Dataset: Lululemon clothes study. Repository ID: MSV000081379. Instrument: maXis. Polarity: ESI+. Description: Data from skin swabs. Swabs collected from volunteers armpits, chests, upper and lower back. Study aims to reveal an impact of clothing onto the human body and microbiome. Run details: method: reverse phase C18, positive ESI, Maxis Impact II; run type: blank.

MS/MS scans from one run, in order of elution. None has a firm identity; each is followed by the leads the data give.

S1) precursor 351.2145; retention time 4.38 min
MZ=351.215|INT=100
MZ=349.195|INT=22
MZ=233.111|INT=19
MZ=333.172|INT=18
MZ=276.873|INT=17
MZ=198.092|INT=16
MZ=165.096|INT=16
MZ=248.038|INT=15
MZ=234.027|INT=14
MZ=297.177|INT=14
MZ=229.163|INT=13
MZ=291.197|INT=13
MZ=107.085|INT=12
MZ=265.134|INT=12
Best ion formula, uncertain: C20H31O5+. This scan alone may not settle the call. Some main peaks are unassigned, so the spectrum may be mixed.

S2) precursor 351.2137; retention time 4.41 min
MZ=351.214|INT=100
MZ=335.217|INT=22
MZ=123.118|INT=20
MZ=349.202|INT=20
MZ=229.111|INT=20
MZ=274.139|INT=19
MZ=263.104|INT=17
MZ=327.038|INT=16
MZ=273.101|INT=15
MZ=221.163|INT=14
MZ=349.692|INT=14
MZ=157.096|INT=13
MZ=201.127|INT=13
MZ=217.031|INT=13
Best ion formula, uncertain: C20H31O5+. This scan alone may not settle the call.

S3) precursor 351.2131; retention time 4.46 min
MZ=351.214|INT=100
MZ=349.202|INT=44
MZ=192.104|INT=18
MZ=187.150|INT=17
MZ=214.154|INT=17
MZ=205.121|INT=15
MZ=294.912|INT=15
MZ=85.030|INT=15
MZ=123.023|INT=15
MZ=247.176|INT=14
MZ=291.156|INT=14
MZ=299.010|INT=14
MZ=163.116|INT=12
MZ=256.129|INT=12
Best ion formula, uncertain: C20H31O5+. This scan alone may not settle the call.

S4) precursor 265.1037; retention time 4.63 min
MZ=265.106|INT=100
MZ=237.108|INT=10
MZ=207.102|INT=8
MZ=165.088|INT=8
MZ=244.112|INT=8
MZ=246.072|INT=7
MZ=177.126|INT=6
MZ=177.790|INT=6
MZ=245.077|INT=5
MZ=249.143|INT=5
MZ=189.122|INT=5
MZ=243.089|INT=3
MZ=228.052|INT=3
Best ion formula, uncertain: C12H18NaO5+. Another ion of the same compound would help confirm this.

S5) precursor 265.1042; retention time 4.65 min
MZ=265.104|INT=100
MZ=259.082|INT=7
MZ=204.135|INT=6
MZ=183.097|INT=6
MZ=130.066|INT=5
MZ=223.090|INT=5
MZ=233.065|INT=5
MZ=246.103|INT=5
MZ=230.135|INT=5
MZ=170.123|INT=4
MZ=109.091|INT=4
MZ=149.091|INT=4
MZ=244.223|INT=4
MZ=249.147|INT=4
Best ion formula, uncertain: C12H18NaO5+. Another ion of the same compound would help confirm this.

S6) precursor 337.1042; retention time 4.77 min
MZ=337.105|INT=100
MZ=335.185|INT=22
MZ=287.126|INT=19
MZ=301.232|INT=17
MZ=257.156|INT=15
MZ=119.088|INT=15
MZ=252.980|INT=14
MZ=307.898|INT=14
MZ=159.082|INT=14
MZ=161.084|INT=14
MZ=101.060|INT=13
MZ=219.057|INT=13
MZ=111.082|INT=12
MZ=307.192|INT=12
Best ion formula, uncertain: C18H18NaO5+. Another ion of the same compound would help confirm this.

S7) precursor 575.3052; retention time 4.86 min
MZ=387.199|INT=100 = C19H31O8+
MZ=213.111|INT=93 = C11H17O4+
MZ=557.296|INT=92 = C28H45O11+
MZ=227.127|INT=80 = C12H19O4+
MZ=401.219|INT=78 = C20H33O8+
MZ=539.284|INT=60 = C28H43O10+
MZ=189.113|INT=51 = C9H17O4+
MZ=558.295|INT=43
MZ=275.200|INT=42 = C18H27O2+
MZ=369.191|INT=42 = C19H29O7+
MZ=388.201|INT=38
MZ=157.088|INT=35 = C8H13O3+
MZ=383.205|INT=33 = C20H31O7+
MZ=365.201|INT=30
Best ion formula, uncertain: C28H47O12+.

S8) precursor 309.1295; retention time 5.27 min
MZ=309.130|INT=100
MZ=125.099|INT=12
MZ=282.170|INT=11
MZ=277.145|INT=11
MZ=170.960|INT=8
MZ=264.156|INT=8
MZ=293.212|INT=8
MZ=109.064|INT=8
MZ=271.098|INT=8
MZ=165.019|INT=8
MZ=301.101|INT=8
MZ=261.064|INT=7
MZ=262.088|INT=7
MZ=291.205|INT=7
Ion formula C14H22NaO6+; adduct and structure open. Another ion of the same compound would help confirm this.

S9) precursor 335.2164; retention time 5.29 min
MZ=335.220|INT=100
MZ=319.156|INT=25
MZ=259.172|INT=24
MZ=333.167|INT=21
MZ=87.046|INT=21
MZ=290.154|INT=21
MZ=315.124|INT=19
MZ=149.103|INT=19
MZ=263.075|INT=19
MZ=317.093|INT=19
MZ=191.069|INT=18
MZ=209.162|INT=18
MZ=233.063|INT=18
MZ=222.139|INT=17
Best ion formula, uncertain: C18H32NaO4+. Another ion of the same compound would help confirm this. Some main peaks are unassigned, so the spectrum may be mixed.

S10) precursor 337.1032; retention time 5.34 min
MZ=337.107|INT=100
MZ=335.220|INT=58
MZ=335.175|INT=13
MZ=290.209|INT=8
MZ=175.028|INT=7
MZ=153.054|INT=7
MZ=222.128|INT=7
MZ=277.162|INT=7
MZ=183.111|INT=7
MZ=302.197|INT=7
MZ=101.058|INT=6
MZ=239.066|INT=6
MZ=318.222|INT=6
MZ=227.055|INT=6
Best ion formula, uncertain: C18H18NaO5+. Another ion of the same compound would help confirm this.

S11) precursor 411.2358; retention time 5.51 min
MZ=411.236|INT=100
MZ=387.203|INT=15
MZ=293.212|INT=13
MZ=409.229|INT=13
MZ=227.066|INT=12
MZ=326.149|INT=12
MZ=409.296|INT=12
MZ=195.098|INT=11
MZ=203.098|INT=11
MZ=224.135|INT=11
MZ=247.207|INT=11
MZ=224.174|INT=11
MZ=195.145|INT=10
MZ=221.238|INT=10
Ion formula C20H36NaO7+; adduct and structure open. Another ion of the same compound would help confirm this.

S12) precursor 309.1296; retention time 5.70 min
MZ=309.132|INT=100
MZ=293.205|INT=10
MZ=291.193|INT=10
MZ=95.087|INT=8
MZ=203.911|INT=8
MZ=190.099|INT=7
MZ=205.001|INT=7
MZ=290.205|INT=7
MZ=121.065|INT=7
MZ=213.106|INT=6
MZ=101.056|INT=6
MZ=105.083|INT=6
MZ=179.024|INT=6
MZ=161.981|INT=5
Best ion formula, uncertain: C14H22NaO6+. Another ion of the same compound would help confirm this.

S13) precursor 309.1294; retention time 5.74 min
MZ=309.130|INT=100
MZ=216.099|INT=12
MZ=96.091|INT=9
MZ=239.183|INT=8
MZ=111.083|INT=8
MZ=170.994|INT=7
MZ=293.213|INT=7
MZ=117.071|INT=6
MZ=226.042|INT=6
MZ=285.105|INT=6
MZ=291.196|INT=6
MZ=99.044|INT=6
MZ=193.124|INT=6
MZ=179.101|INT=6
Best ion formula, uncertain: C14H22NaO6+. Another ion of the same compound would help confirm this.

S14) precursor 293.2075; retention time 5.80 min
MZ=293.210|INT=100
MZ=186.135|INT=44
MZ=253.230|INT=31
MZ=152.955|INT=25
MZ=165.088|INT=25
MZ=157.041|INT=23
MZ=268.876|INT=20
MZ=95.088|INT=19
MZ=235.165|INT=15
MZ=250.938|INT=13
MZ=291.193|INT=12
Best ion formula, uncertain: C18H29O3+. This scan alone may not settle the call.

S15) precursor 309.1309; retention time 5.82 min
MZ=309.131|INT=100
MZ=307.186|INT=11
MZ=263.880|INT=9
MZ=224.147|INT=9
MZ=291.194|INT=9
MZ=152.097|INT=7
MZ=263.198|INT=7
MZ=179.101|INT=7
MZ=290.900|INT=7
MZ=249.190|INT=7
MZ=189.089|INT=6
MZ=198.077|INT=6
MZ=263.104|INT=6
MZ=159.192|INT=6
Best ion formula, uncertain: C14H22NaO6+. Another ion of the same compound would help confirm this.

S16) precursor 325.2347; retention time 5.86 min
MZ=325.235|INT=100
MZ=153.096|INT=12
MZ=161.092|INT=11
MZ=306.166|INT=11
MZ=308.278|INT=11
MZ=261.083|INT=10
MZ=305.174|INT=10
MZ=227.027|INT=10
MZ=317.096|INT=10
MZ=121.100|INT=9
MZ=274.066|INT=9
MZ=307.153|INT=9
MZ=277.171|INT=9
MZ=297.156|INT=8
Best ion formula, uncertain: C17H34NaO4+. Another ion of the same compound would help confirm this.

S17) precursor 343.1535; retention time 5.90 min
MZ=163.075|INT=100 = C10H11O2+
MZ=105.033|INT=37 = C7H5O+
MZ=164.075|INT=18
MZ=325.118|INT=10
MZ=341.242|INT=8
MZ=291.271|INT=8
MZ=259.088|INT=7
MZ=106.035|INT=7
MZ=319.124|INT=7
MZ=138.125|INT=6
MZ=249.102|INT=6
MZ=315.131|INT=6
MZ=151.072|INT=5
MZ=162.986|INT=5
[M+H]+ of C20H22O5; probably Di(propylene glycol) dibenzoate, CC(COCC(C)OC(=O)c1ccccc1)OC(=O)c1ccccc1 or a near isomer. This scan alone may not settle the call. Confidence 0.70.
Chance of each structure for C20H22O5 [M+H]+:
- Di(propylene glycol) dibenzoate, CC(COCC(C)OC(=O)c1ccccc1)OC(=O)c1ccccc1 47%
- 2-(2-benzoyloxypropoxy)propyl benzoate, CC(COC(=O)c1ccccc1)OCC(C)OC(=O)c1ccccc1 6%
- 3-(3-benzoyloxypropoxy)propyl benzoate, O=C(OCCCOCCCOC(=O)c1ccccc1)c1ccccc1 4%
- none of these 43%

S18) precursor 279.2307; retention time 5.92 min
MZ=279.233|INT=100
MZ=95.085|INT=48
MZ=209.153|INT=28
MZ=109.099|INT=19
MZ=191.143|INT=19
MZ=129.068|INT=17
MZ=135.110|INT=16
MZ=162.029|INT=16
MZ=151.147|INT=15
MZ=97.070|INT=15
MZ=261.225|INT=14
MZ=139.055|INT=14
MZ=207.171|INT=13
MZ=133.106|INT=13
Best ion formula, uncertain: C18H31O2+.

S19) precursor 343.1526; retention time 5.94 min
MZ=163.076|INT=100 = C10H11O2+
MZ=105.033|INT=29 = C7H5O+
MZ=164.078|INT=21
MZ=106.038|INT=9
MZ=163.112|INT=8 = C11H15O+
MZ=191.047|INT=7
MZ=288.156|INT=7
MZ=165.086|INT=6
MZ=236.762|INT=6
MZ=164.052|INT=6
MZ=297.163|INT=6
MZ=280.083|INT=6
MZ=263.091|INT=5 = C14H15O5+
MZ=201.150|INT=5
[M+H]+ of C20H22O5; best candidate, uncertain: Di(propylene glycol) dibenzoate, CC(COCC(C)OC(=O)c1ccccc1)OC(=O)c1ccccc1. This scan alone may not settle the call. Confidence 0.59.
Chance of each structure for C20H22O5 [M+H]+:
- Di(propylene glycol) dibenzoate, CC(COCC(C)OC(=O)c1ccccc1)OC(=O)c1ccccc1 59%
- 2-(2-benzoyloxypropoxy)propyl benzoate, CC(COC(=O)c1ccccc1)OCC(C)OC(=O)c1ccccc1 8%
- 3-(3-benzoyloxypropoxy)propyl benzoate, O=C(OCCCOCCCOC(=O)c1ccccc1)c1ccccc1 4%
- none of these 29%

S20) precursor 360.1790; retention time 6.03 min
MZ=163.075|INT=100 = C10H11O2+
MZ=105.033|INT=47 = C7H5O+
MZ=164.078|INT=41
MZ=166.095|INT=11
MZ=220.117|INT=11 = C9H18NO5+
MZ=189.024|INT=10
MZ=342.269|INT=10
MZ=106.042|INT=9
MZ=223.120|INT=9
MZ=80.945|INT=9
MZ=164.051|INT=8
MZ=201.048|INT=8
MZ=135.115|INT=8 = C10H15+
MZ=163.162|INT=8
Likely formula C20H25NO5 ([M+H]+, ion C20H26NO5+). Confidence 0.71.

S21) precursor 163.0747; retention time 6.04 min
MZ=163.075|INT=100 = precursor
MZ=105.032|INT=50 = C7H5O+
MZ=106.038|INT=17
MZ=144.991|INT=14
Likely formula C10H10O2 ([M+H]+, ion C10H11O2+). Confidence 0.75.
Chance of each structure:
- Benzoylacetone, CC(=O)CC(=O)c1ccccc1 as [M+H]+ 46%
- 3-hydroxypropyl benzoate, O=C(OCCCO)c1ccccc1 as [M+H-H2O]+ 3%
- 2-hydroxypropyl benzoate, CC(O)COC(=O)c1ccccc1 as [M+H-H2O]+ 3%
- none of these 48%

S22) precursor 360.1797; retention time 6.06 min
MZ=163.075|INT=100 = C10H11O2+
MZ=105.033|INT=17 = C7H5O+
MZ=164.078|INT=13
MZ=106.037|INT=9
MZ=319.050|INT=5
MZ=197.013|INT=5
MZ=338.668|INT=4
MZ=343.156|INT=4
MZ=105.070|INT=3
MZ=78.978|INT=3
MZ=280.087|INT=3
MZ=277.075|INT=3
MZ=290.093|INT=3
MZ=217.137|INT=3
Ion formula C20H26NO5+; adduct and structure open. This scan alone may not settle the call. Confidence 0.94.

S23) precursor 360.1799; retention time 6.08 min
MZ=163.075|INT=100 = C10H11O2+
MZ=105.033|INT=24 = C7H5O+
MZ=164.079|INT=10
MZ=91.052|INT=5
MZ=163.042|INT=4
MZ=163.135|INT=4
MZ=106.035|INT=4
MZ=227.085|INT=4
MZ=265.144|INT=3
MZ=178.997|INT=3
MZ=197.014|INT=3
MZ=319.057|INT=3
MZ=215.025|INT=3
MZ=263.082|INT=3
[M+NH4]+ of C20H22O5; best candidate, uncertain: Di(propylene glycol) dibenzoate, CC(COCC(C)OC(=O)c1ccccc1)OC(=O)c1ccccc1. Confidence 0.60.
Chance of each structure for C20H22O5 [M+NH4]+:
- Di(propylene glycol) dibenzoate, CC(COCC(C)OC(=O)c1ccccc1)OC(=O)c1ccccc1 60%
- 2-(2-benzoyloxypropoxy)propyl benzoate, CC(COC(=O)c1ccccc1)OCC(C)OC(=O)c1ccccc1 14%
- 2-(1-benzoyloxypropan-2-yloxy)propyl benzoate, CC(COC(=O)c1ccccc1)OC(C)COC(=O)c1ccccc1 6%
- 3-(3-benzoyloxypropoxy)propyl benzoate, O=C(OCCCOCCCOC(=O)c1ccccc1)c1ccccc1 4%
- none of these 16%

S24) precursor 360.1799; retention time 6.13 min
MZ=163.075|INT=100 = C10H11O2+
MZ=105.034|INT=17 = C7H5O+
MZ=164.079|INT=11
MZ=237.078|INT=3
MZ=327.010|INT=3
MZ=245.120|INT=3
MZ=340.246|INT=3
MZ=215.019|INT=3
MZ=301.104|INT=3
MZ=160.981|INT=2
MZ=163.131|INT=2
MZ=343.159|INT=2
MZ=165.083|INT=2
MZ=310.114|INT=2
[M+NH4]+ of C20H22O5; best candidate, uncertain: Di(propylene glycol) dibenzoate, CC(COCC(C)OC(=O)c1ccccc1)OC(=O)c1ccccc1. Confidence 0.60.
Chance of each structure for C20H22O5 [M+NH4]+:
- Di(propylene glycol) dibenzoate, CC(COCC(C)OC(=O)c1ccccc1)OC(=O)c1ccccc1 60%
- 2-(2-benzoyloxypropoxy)propyl benzoate, CC(COC(=O)c1ccccc1)OCC(C)OC(=O)c1ccccc1 14%
- 2-(1-benzoyloxypropan-2-yloxy)propyl benzoate, CC(COC(=O)c1ccccc1)OC(C)COC(=O)c1ccccc1 6%
- 3-(3-benzoyloxypropoxy)propyl benzoate, O=C(OCCCOCCCOC(=O)c1ccccc1)c1ccccc1 4%
- none of these 16%

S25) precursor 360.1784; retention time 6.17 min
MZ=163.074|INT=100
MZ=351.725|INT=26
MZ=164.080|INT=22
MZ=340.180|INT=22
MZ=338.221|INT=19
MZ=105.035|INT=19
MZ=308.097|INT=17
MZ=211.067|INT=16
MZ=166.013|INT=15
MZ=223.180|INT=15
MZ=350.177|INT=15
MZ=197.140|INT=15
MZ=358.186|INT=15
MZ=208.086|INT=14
Ion formula C20H26NO5+; adduct and structure open. This scan alone may not settle the call. Some main peaks are unassigned, so the spectrum may be mixed.

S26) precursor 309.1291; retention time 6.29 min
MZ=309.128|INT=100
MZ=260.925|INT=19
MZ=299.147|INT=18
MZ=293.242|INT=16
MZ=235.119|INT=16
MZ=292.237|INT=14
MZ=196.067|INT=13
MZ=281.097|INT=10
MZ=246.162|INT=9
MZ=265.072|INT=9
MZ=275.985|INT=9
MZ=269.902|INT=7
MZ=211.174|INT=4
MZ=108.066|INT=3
Best ion formula, uncertain: C14H22NaO6+. Another ion of the same compound would help confirm this.

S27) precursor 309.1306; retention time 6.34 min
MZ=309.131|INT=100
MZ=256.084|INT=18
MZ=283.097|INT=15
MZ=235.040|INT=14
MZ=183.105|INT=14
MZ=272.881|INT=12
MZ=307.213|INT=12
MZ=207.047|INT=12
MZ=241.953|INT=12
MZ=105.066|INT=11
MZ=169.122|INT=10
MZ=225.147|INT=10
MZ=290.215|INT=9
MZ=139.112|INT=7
Ion formula C14H22NaO6+; adduct and structure open. Another ion of the same compound would help confirm this.

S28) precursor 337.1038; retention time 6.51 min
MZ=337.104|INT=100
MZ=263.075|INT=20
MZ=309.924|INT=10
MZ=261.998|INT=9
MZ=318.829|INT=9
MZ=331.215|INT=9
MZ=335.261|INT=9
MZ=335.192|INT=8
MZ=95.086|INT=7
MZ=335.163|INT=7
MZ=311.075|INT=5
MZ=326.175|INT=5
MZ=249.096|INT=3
Best ion formula, uncertain: C18H18NaO5+. Another ion of the same compound would help confirm this.

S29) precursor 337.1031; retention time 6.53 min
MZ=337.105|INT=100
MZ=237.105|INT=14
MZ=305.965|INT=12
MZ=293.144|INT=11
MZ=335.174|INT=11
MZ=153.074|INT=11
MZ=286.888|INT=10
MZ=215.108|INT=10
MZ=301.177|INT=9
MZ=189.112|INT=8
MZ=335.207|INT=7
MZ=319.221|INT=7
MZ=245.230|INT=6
Best ion formula, uncertain: C18H18NaO5+. Another ion of the same compound would help confirm this.
